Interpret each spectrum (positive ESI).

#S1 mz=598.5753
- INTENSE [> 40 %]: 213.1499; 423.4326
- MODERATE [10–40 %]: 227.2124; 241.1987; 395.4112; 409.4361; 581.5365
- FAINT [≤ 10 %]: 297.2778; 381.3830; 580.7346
Ion formula probably C37H76NO4+. This scan alone may not settle the call. Much of the strong signal is not assigned to this ion. Observed at 25.6 min.

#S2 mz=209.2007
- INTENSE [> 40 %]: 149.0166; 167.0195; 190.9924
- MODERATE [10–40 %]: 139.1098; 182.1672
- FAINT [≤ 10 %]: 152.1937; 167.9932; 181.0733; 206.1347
The ion is C13H25N2+. This scan alone may not settle the call. Much of the strong signal is not assigned to this ion. Observed at 25.6 min.

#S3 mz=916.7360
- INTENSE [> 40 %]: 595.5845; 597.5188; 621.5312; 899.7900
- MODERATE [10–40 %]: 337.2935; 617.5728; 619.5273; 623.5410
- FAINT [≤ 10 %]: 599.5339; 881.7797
Ion formula probably C59H98NO6+. Observed at 25.7 min.

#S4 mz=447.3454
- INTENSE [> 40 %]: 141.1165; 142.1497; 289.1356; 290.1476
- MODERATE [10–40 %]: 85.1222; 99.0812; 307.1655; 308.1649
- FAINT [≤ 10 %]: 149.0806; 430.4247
Ion formula probably C28H47O4+. Much of the strong signal is not assigned to this ion. Observed at 25.8 min.

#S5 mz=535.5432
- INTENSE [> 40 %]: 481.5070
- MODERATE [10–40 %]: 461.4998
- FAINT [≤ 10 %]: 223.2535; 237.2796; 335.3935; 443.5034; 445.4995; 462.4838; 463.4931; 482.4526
Ion formula probably C36H71O2+. This scan alone may not settle the call. Observed at 25.8 min.

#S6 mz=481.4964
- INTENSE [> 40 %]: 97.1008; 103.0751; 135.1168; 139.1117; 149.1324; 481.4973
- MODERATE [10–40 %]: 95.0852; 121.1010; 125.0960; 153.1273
Tentatively Methyl hentriacontanoate, CCCCCCCCCCCCCCCCCCCCCCCCCCCCCCC(=O)OC or a related isomer (C32H64O2, [M+H]+). Observed at 25.8 min.
Annotated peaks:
  95.0852 C7H11+
  97.1008 C7H13+
  103.0751 C5H11O2+
  121.1010 C9H13+
  125.0960 C8H13O+
  135.1168 C10H15+
  139.1117 C9H15O+
  149.1324 C11H17+
  153.1273 C10H17O+
  481.4973 C32H65O2+ precursor
Possible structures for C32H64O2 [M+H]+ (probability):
  0.21 Methyl hentriacontanoate, CCCCCCCCCCCCCCCCCCCCCCCCCCCCCCC(=O)OC
  0.05 ethyl triacontanoate, CCCCCCCCCCCCCCCCCCCCCCCCCCCCCC(=O)OCC
  0.04 hexyl hexacosanoate, CCCCCCCCCCCCCCCCCCCCCCCCCC(=O)OCCCCCC
  0.70 other

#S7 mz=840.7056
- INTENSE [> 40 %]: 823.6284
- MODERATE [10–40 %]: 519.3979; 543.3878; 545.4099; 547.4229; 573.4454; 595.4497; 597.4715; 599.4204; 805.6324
Ion formula probably C53H94NO6+. Much of the strong signal is not assigned to this ion. Observed at 25.9 min.

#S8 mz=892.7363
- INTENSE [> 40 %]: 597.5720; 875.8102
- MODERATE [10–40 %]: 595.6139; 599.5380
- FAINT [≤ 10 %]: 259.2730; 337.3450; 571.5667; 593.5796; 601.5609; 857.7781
Ion formula probably C57H98NO6+. Observed at 25.9 min.

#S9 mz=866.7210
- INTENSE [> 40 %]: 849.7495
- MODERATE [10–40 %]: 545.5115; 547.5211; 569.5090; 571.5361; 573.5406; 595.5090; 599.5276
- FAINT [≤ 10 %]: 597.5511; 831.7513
Ion formula probably C55H96NO6+. Observed at 25.9 min.

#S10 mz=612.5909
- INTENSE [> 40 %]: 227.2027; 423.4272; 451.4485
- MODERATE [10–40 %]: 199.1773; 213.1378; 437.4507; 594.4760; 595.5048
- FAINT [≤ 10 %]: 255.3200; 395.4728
Ion formula probably C38H78NO4+. Observed at 26.0 min.

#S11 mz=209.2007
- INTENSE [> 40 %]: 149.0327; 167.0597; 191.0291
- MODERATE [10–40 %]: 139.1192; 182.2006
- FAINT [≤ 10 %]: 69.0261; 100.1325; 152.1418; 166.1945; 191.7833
The ion is C13H25N2+. This scan alone may not settle the call. Much of the strong signal is not assigned to this ion. Observed at 26.0 min.

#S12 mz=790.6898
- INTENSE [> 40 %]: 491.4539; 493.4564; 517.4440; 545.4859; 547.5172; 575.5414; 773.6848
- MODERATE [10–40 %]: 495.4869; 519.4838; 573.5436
Ion formula probably C49H92NO6+. Observed at 26.1 min.

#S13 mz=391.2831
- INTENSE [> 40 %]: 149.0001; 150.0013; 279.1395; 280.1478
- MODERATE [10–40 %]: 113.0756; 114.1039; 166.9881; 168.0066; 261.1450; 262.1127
The ion is C24H39O4+. This scan alone may not settle the call. Much of the strong signal is not assigned to this ion. Observed at 26.2 min.

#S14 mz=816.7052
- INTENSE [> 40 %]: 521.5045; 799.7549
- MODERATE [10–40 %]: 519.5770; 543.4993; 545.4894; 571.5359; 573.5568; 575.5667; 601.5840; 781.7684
Ion formula probably C51H94NO6+. Observed at 26.2 min.

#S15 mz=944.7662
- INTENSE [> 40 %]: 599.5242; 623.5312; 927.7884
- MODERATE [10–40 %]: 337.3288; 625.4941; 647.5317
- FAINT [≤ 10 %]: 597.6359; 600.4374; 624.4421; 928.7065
Ion formula probably C61H102NO6+. This scan alone may not settle the call. Observed at 26.3 min.

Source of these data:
Sample origin: Homo sapiens
This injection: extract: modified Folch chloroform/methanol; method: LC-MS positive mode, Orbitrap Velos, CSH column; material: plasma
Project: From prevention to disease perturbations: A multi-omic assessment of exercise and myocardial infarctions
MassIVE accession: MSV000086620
